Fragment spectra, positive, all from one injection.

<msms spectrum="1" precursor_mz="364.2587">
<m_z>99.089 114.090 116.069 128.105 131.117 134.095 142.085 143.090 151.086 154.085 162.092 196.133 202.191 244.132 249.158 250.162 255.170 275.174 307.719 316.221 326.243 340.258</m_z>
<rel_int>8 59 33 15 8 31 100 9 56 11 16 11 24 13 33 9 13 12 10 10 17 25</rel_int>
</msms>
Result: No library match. Formula candidates: C20H34N3O3+ (82% of fragment height); C18H39NO4P+ (79% of fragment height). Low-mass fragments fit 116.069 C5H10NO2+, 99.089 C5H11N2+. Retention time: 7.2 min.

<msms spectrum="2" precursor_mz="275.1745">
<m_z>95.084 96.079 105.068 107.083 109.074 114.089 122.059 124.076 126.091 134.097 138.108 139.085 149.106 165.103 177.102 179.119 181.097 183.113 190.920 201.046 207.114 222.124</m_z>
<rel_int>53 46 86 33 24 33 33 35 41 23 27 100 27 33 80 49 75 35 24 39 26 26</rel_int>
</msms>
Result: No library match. Formula candidates: C16H23N2O2+ (81% of fragment height). Retention time: 7.2 min.

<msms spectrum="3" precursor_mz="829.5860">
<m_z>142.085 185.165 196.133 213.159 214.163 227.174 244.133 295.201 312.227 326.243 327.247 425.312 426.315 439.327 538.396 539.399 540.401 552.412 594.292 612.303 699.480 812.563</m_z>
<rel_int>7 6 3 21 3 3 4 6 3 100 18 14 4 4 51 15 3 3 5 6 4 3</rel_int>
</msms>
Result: Ion C44H77N8O7+, likely [M+H]+ of C44H76N8O7; structure open. Confidence 0.81. Retention time: 7.4 min.
Peak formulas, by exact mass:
  142.085 C7H12NO2+
  185.165 C10H21N2O+

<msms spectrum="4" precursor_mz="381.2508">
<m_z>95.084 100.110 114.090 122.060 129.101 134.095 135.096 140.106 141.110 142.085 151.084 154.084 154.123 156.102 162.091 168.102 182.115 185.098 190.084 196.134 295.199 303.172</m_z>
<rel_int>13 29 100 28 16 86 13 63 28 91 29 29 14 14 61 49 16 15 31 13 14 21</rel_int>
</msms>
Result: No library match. Formula candidates: C24H33N2O2+ (89% of fragment height). Low-mass fragments fit 154.123 C9H16NO+, 100.110 C6H14N+. Retention time: 7.4 min.

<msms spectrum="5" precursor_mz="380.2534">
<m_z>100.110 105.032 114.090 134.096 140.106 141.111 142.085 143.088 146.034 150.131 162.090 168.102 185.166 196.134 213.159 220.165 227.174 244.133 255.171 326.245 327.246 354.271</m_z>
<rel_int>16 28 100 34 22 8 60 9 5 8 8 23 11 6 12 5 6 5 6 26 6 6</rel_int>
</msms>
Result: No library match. Formula candidates: C20H34N3O4+ (76% of fragment height). Low-mass fragments fit 134.096 C9H12N+, 100.110 C6H14N+. Retention time: 7.5 min.

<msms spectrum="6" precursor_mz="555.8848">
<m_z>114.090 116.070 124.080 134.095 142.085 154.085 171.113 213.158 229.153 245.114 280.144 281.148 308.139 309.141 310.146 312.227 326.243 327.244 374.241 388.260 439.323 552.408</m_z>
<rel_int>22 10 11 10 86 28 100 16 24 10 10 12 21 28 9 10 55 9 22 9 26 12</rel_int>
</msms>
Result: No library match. No confident formula. Low-mass fragments fit 116.070 C5H10NO2+. Retention time: 7.7 min.

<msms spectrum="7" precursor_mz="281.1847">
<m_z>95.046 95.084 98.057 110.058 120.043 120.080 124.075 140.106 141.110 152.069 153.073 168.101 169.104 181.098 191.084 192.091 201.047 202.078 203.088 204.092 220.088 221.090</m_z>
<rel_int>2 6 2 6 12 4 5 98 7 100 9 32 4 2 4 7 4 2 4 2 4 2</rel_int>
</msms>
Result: Best ion formula, uncertain: C15H25N2O3+. Confidence 0.81. Retention time: 7.7 min.
Peak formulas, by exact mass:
  95.084 C7H11+
  110.058 C6H8NO+
  120.043 C7H6NO+
  120.080 C8H10N+
  124.075 C7H10NO+
  140.106 C8H14NO+
  152.069 C8H10NO2+
  168.101 C9H14NO2+

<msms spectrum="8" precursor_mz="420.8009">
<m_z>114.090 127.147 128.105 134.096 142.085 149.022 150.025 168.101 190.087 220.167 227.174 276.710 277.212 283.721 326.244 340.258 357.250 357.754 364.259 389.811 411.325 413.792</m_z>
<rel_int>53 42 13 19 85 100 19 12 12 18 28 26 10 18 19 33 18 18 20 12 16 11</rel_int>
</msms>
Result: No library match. No confident formula. Low-mass fragments fit 127.147 C9H19+. Retention time: 7.8 min.

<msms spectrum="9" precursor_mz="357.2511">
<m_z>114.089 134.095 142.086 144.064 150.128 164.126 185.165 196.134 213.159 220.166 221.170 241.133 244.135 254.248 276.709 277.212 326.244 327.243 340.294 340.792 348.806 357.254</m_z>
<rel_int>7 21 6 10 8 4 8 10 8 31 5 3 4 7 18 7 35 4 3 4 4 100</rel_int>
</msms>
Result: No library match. Formula candidates: C22H33N2O2+ (51% of fragment height). Retention time: 8.1 min.

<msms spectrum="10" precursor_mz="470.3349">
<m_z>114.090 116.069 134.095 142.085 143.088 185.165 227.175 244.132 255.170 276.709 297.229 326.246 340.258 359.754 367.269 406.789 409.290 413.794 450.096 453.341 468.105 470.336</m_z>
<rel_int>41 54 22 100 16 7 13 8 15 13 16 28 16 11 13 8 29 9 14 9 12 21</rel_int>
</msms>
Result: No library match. No confident formula. Low-mass fragments fit 116.069 C5H10NO2+. Retention time: 8.2 min.

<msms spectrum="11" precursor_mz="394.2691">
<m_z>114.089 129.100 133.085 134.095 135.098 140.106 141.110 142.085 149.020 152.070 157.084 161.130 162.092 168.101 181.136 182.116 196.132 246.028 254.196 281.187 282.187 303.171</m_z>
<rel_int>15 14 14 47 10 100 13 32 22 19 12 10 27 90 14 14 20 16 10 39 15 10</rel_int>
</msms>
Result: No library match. Formula candidates: C21H36N3O4+ (79% of fragment height). Retention time: 8.2 min.

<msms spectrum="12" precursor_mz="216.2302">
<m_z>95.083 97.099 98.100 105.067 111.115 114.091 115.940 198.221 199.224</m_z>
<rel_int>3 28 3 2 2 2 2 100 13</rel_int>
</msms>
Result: Ion C13H30NO+, likely [M+H]+ of C13H29NO; structure open. This scan alone may not settle the call. Confidence 0.77. Retention time: 8.2 min.
Peak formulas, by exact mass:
  97.099 C7H13+
  198.221 C13H28N+ (H2O lost)

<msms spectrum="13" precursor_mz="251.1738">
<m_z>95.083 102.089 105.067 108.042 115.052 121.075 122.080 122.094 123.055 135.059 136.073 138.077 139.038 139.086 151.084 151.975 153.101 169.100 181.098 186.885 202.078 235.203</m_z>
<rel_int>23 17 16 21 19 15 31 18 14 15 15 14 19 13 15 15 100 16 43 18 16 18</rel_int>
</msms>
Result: Ion C14H23N2O2+, likely [M+H]+ of C14H22N2O2; structure open. This scan alone may not settle the call. Confidence 0.80. Retention time: 8.3 min.
Peak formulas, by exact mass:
  102.089 C5H12NO+
  108.042 C6H6NO+
  115.052 C9H7+
  121.075 C7H9N2+
  122.094 C8H12N+
  123.055 C6H7N2O+
  136.073 C8H10NO+
  139.086 C7H11N2O+
  151.084 C8H11N2O+
  153.101 C8H13N2O+ (C6H10O lost)
  169.100 C13H13+ (CH10N2O2 lost)

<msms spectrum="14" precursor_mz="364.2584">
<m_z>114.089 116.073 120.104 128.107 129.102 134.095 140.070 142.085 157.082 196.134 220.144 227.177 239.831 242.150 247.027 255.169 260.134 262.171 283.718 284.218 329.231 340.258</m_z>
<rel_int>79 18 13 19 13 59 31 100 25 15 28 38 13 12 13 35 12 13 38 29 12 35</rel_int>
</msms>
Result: Best ion formula, uncertain: C20H34N3O3+. Another ion of the same compound would help confirm this. Confidence 0.51. Retention time: 8.3 min.
Peak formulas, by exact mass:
  114.089 C6H12NO+
  128.107 C7H14NO+
  129.102 C6H13N2O+
  134.095 C9H12N+
  140.070 C7H10NO2+
  142.085 C7H12NO2+
  220.144 C12H18N3O+
  227.177 C17H23+
  242.150 C11H20N3O3+
  284.218 C16H30NO3+ (C4H4N2 lost)

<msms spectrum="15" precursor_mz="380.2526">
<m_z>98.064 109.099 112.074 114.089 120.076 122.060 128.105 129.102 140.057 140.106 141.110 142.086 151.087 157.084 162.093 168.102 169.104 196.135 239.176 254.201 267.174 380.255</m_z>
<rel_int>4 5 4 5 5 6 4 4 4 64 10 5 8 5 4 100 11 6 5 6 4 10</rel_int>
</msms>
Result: Best ion formula, uncertain: C20H34N3O4+. Confidence 0.65. Retention time: 8.3 min.
Peak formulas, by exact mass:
  109.099 C8H13+
  114.089 C6H12NO+
  120.076 C3H10N3O2+
  122.060 C7H8NO+
  140.106 C8H14NO+
  142.086 C7H12NO2+
  157.084 C8H13O3+
  168.102 C9H14NO2+
  267.174 C19H23O+

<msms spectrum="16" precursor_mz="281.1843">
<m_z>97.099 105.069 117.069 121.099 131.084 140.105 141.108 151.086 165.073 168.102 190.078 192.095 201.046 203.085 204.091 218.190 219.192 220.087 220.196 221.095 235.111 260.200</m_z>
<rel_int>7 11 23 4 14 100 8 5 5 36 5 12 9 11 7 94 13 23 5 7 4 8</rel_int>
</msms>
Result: Ion C15H25N2O3+, likely [M+H]+ of C15H24N2O3; structure open. Confidence 0.73. Retention time: 8.3 min.
Peak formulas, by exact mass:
  97.099 C7H13+
  105.069 C8H9+
  117.069 C9H9+
  121.099 C9H13+
  131.084 C10H11+
  140.105 C8H14NO+
  151.086 C8H11N2O+
  168.102 C9H14NO2+

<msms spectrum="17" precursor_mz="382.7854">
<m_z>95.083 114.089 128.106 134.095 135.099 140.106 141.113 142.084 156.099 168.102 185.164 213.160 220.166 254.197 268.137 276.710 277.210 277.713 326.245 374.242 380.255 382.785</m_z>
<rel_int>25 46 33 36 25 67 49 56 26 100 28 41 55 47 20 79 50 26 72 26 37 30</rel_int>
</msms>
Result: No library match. No confident formula. Low-mass fragments fit 135.099 C6H15O3+. Retention time: 8.5 min.

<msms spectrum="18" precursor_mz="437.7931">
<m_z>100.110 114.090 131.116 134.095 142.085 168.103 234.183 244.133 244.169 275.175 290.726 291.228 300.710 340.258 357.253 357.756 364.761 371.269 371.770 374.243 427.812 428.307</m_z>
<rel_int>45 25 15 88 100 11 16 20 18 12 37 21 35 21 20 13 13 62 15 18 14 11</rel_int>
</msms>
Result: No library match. No confident formula. Low-mass fragments fit 100.110 C6H14N+. Retention time: 8.6 min.

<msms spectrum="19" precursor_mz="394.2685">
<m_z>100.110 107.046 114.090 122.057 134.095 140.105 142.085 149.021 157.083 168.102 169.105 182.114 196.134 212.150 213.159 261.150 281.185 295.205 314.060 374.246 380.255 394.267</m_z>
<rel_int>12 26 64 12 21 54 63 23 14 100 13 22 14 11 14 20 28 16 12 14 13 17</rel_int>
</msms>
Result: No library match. No confident formula. Low-mass fragments fit 100.110 C6H14N+. Retention time: 8.9 min.

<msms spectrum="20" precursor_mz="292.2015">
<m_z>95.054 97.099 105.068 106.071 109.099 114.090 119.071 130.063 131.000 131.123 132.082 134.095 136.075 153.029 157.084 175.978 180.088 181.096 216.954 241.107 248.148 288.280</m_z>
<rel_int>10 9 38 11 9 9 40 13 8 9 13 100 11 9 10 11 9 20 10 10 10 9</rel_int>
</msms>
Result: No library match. Formula candidates: C16H26N3O2+ (71% of fragment height). Low-mass fragments fit 97.099 C7H13+. Retention time: 9.0 min.

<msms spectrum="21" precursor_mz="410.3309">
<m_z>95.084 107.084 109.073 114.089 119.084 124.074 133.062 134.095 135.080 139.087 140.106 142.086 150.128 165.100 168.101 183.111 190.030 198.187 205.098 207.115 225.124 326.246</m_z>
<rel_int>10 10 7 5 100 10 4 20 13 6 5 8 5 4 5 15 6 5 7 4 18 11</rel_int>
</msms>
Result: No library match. No confident formula. Low-mass fragments fit 150.128 C10H16N+, 139.087 C7H11N2O+. Retention time: 9.1 min.

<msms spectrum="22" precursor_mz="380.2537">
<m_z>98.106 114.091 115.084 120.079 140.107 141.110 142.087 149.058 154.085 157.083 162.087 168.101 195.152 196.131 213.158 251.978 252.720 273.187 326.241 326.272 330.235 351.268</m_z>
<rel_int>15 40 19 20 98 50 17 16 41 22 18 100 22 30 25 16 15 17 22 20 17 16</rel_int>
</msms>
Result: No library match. No confident formula. Low-mass fragments fit 142.087 C7H12NO2+, 115.084 C5H11N2O+. Retention time: 9.1 min.

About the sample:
Species: Xenorhabdus
MS platform: impact
Preparation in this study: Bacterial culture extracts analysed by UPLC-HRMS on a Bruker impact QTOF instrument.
Title: Xenorhabdus Photorhabdus GoetheUni
MassIVE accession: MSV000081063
